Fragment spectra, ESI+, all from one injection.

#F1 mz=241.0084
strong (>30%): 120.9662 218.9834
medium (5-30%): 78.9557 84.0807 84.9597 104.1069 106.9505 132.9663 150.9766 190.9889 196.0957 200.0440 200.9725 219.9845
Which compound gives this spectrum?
Neutral losses: C6H10O5 to 78.9557. Elutes at 0.2 min.

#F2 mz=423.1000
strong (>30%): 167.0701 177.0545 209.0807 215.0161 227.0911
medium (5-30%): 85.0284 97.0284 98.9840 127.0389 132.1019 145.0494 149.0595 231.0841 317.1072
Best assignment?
Fragments with one fitting formula: 85.0284 C4H5O2+. Elutes at 0.3 min.

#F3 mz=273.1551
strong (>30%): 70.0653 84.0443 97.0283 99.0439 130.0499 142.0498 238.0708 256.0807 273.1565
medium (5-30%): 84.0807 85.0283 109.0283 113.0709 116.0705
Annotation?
Best ion formula, uncertain: C11H21N4O4+. Elutes at 0.4 min.
Peak formulas, by exact mass: 273.1565 precursor; 142.0498 C6H8NO3+; 130.0499 C5H8NO3+; 116.0705 C5H10NO2+; 113.0709 C5H9N2O+; 109.0283 C6H5O2+; 99.0439 C5H7O2+; 97.0283 C5H5O2+; 85.0283 C4H5O2+; 84.0807 C5H10N+; 84.0443 C4H6NO+; 70.0653 C4H8N+

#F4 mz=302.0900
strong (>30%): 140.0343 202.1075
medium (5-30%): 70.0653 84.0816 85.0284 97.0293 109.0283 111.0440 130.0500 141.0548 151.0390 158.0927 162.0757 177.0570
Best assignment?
Fragments with one fitting formula: 140.0343 C6H6NO3+, 130.0500 C5H8NO3+, 97.0293 C5H5O2+, 85.0284 C4H5O2+, 84.0816 C5H10N+, 70.0653 C4H8N+. Often a marker: 84.0816 (lysine or pipecolate immonium), 70.0653 (proline immonium); isomers are possible. Formula candidates: C9H20NO8S+, score 0.42. Elutes at 0.4 min.

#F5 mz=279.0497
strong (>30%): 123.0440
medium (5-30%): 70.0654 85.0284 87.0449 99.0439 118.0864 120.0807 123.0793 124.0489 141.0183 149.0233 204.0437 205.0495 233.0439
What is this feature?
Neutral losses: CH2O2 to 233.0439. Fragments with one fitting formula: 118.0864 C5H12NO2+, 87.0449 C4H7O2+, 85.0284 C4H5O2+, 70.0654 C4H8N+. Often a marker: 70.0654 (proline immonium); isomers are possible. Elutes at 0.4 min.

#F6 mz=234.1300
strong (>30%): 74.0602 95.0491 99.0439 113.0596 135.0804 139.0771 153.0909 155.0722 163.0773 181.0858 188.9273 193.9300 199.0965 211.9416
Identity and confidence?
Unknown. Elutes at 0.5 min.

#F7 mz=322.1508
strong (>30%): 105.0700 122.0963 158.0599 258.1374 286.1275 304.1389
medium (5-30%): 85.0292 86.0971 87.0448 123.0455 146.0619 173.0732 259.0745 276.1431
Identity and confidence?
Neutral losses: H2O to 304.1389. Fragments with one fitting formula: 122.0963 C8H12N+, 105.0700 C8H9+, 87.0448 C4H7O2+, 86.0971 C5H12N+, 85.0292 C4H5O2+. Often a marker: 86.0971 (leucine or isoleucine immonium); isomers are possible. Elutes at 0.5 min.

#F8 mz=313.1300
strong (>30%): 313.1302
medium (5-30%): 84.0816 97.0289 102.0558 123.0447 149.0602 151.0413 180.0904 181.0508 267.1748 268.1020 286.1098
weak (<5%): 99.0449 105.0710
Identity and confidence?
Fragments with one fitting formula: 123.0447 C7H7O2+, 105.0710 C8H9+, 102.0558 C4H8NO2+, 99.0449 C5H7O2+, 84.0816 C5H10N+. Often a marker: 84.0816 (lysine or pipecolate immonium); isomers are possible. Elutes at 0.6 min.

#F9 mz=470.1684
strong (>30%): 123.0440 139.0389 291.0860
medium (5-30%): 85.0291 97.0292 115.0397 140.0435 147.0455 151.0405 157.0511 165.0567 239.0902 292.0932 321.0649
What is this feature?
Tentatively Catechin 7-O-glucopyranoside, OCC1OC(Oc2cc(O)c3c(c2)OC(c2ccc(O)c(O)c2)C(O)C3)C(O)C(O)C1O or a related isomer (C21H24O11, [M+NH4]+). Class: Flavonoids. Elutes at 0.7 min.
Ranked candidates for C21H24O11 [M+NH4]+: Catechin 7-O-glucopyranoside, OCC1OC(Oc2cc(O)c3c(c2)OC(c2ccc(O)c(O)c2)C(O)C3)C(O)C(O)C1O: 38%; Catechin 3-O-glucose, OCC1OC(OC2Cc3c(O)cc(O)cc3OC2c2ccc(O)c(O)c2)C(O)C(O)C1O: 11%; Catechin-5-O-glucoside, OCC1OC(Oc2cc(O)cc3c2CC(O)C(c2ccc(O)c(O)c2)O3)C(O)C(O)C1O: 10%; Catechin 3'-glucoside, OCC1OC(Oc2cc(C3Oc4cc(O)cc(O)c4CC3O)ccc2O)C(O)C(O)C1O: 4%; Catechin 4'-O-glucopyranoside, OCC1OC(Oc2ccc(C3Oc4cc(O)cc(O)c4CC3O)cc2O)C(O)C(O)C1O: 4%; other: 33%
Peak formulas, by exact mass: 291.0860 C15H15O6+; 239.0902 C12H15O5+; 139.0389 C7H7O3+; 123.0440 C7H7O2+; 115.0397 C5H7O3+; 97.0292 C5H5O2+; 85.0291 C4H5O2+

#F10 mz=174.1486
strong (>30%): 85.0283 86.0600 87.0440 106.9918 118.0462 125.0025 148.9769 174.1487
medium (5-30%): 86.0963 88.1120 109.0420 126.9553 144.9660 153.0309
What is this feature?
Ion C9H20NO2+, likely [M+H]+ of C9H19NO2; structure open. Some main peaks are unassigned, so the spectrum may be mixed. Elutes at 0.8 min.

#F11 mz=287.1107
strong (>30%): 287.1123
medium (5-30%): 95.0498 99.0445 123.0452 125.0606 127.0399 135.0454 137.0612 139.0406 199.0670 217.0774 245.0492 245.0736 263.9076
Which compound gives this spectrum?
Fragments with one fitting formula: 125.0606 C7H9O2+, 123.0452 C7H7O2+, 95.0498 C6H7O+. Elutes at 0.9 min.

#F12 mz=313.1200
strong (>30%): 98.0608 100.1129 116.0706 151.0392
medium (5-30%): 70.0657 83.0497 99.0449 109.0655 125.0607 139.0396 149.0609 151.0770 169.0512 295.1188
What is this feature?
Fragments with one fitting formula: 125.0607 C7H9O2+, 116.0706 C5H10NO2+, 109.0655 C7H9O+, 100.1129 C6H14N+, 99.0449 C5H7O2+, 98.0608 C5H8NO+, 70.0657 C4H8N+. Elutes at 1.1 min.

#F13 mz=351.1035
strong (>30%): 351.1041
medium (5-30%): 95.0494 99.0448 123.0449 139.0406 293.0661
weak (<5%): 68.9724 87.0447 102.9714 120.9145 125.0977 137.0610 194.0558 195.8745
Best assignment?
Fragments with one fitting formula: 123.0449 C7H7O2+, 99.0448 C5H7O2+, 87.0447 C4H7O2+. Elutes at 1.2 min.

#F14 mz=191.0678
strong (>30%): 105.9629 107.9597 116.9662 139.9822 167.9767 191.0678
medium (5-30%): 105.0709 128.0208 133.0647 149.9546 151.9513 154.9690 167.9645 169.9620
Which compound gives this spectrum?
Fragments with one fitting formula: 105.0709 C8H9+. Elutes at 1.4 min.

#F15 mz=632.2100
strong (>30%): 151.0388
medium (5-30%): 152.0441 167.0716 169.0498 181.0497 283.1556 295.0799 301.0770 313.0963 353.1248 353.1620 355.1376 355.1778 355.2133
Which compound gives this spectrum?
Formula candidates: C34H34NO11+, score 0.10. Elutes at 1.9 min.

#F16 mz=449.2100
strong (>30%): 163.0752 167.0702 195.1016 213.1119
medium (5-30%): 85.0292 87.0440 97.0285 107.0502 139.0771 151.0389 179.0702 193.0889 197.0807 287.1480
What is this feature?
Fragments with one fitting formula: 107.0502 C7H7O+, 87.0440 C4H7O2+, 85.0292 C4H5O2+. Elutes at 2.0 min.

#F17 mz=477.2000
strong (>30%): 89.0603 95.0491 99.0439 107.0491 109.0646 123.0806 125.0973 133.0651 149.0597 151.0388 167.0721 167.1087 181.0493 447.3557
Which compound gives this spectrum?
Fragments with one fitting formula: 89.0603 C4H9O2+. Often a marker: 89.0603 (polyethylene glycol unit); isomers are possible. Elutes at 2.8 min.

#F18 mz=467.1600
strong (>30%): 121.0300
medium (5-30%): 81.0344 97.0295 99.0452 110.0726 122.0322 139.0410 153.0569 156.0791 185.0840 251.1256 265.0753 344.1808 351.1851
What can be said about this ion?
Fragments with one fitting formula: 99.0452 C5H7O2+, 97.0295 C5H5O2+, 81.0344 C5H5O+. Elutes at 2.9 min.

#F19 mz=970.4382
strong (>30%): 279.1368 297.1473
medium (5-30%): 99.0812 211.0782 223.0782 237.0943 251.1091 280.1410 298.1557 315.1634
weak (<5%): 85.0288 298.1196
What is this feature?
Best ion formula, uncertain: C50H68NO18+. This ion alone may not settle the call. Elutes at 2.9 min.
Peak formulas, by exact mass: 315.1634 C12H27O9+; 297.1473 C19H21O3+; 279.1368 C19H19O2+; 99.0812 C6H11O+

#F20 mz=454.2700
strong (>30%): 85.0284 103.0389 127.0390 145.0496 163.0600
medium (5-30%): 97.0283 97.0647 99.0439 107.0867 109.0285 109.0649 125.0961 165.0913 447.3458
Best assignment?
Fragments with one fitting formula: 107.0867 C8H11+, 103.0389 C4H7O3+, 85.0284 C4H5O2+. Formula candidates: C26H36N3O4+, score 0.21. Elutes at 3.5 min.

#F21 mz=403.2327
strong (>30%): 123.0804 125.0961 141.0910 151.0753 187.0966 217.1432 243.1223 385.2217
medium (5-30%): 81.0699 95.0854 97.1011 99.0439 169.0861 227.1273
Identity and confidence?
Neutral losses: H2O to 385.2217. Formula candidates: C20H35O8+, score 0.78; C21H31N4O4+, score 0.19. Top candidate: [M+H]+ of C20H34O8. Assuming C20H35O8+: peaks explained: 385.2217 C20H33O7+, 243.1223 C12H19O5+, 227.1273 C12H19O4+, 217.1432 C11H21O4+, 187.0966 C9H15O4+, 169.0861 C9H13O3+, 151.0753 C9H11O2+, 141.0910 C8H13O2+, 99.0439 C5H7O2+, 97.1011 C7H13+, 95.0854 C7H11+, 81.0699 C6H9+. Elutes at 3.5 min.

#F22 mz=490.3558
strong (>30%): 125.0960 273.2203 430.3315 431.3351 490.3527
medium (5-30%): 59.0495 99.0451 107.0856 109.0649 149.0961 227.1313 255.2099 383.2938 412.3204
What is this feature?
Best ion formula, uncertain: C29H48NO5+. This scan alone may not settle the call. Elutes at 3.6 min.
Peak formulas, by exact mass: 490.3527 precursor; 430.3315 C27H44NO3+; 412.3204 C27H42NO2+; 383.2938 C26H39O2+; 273.2203 C19H29O+; 255.2099 C19H27+; 149.0961 C10H13O+; 109.0649 C7H9O+; 107.0856 C8H11+; 99.0451 C5H7O2+; 59.0495 C3H7O+

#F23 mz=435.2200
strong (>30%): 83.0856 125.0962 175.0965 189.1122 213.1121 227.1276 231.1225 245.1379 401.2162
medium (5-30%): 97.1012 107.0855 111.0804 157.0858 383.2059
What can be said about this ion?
Fragments with one fitting formula: 107.0855 C8H11+, 97.1012 C7H13+, 83.0856 C6H11+. Formula candidates: C20H35O10+, score 0.33; C24H35O5S+, score 0.09. Elutes at 3.6 min.

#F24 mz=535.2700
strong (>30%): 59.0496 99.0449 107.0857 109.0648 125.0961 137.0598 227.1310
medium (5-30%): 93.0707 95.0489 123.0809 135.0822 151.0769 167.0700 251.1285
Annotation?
Fragments with one fitting formula: 107.0857 C8H11+, 99.0449 C5H7O2+, 93.0707 C7H9+, 59.0496 C3H7O+. Elutes at 3.7 min.

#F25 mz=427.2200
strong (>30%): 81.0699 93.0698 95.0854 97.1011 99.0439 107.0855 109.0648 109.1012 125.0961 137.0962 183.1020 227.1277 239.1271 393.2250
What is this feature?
Fragments with one fitting formula: 109.1012 C8H13+, 107.0855 C8H11+, 97.1011 C7H13+, 95.0854 C7H11+, 93.0698 C7H9+, 81.0699 C6H9+. Elutes at 4.1 min.

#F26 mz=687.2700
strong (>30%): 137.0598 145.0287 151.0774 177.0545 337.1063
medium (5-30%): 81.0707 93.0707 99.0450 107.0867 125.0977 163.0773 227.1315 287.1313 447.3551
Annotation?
Fragments with one fitting formula: 107.0867 C8H11+, 99.0450 C5H7O2+, 93.0707 C7H9+, 81.0707 C6H9+. Elutes at 4.2 min.

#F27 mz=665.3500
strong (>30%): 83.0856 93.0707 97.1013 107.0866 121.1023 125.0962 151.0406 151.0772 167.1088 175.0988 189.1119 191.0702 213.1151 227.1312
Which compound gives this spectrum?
Fragments with one fitting formula: 121.1023 C9H13+, 107.0866 C8H11+, 97.1013 C7H13+, 93.0707 C7H9+, 83.0856 C6H11+. Elutes at 4.2 min.

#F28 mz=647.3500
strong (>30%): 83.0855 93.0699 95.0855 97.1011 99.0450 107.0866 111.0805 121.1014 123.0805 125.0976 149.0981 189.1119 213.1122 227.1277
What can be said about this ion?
Fragments with one fitting formula: 121.1014 C9H13+, 107.0866 C8H11+, 99.0450 C5H7O2+, 97.1011 C7H13+, 95.0855 C7H11+, 93.0699 C7H9+, 83.0855 C6H11+. Elutes at 4.2 min.

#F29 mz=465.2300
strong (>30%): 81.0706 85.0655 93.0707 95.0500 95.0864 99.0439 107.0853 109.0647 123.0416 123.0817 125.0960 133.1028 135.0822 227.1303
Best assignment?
Fragments with one fitting formula: 107.0853 C8H11+, 95.0864 C7H11+, 95.0500 C6H7O+, 93.0707 C7H9+, 85.0655 C5H9O+, 81.0706 C6H9+. Elutes at 4.4 min.

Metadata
Organism: Homo sapiens
MS platform: Q Exactive
Preparation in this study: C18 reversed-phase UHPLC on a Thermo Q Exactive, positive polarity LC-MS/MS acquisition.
Method: C18 RP-UHPLC, positive mode, Q Exactive
Material: feces
Study: ONR HumanStudy
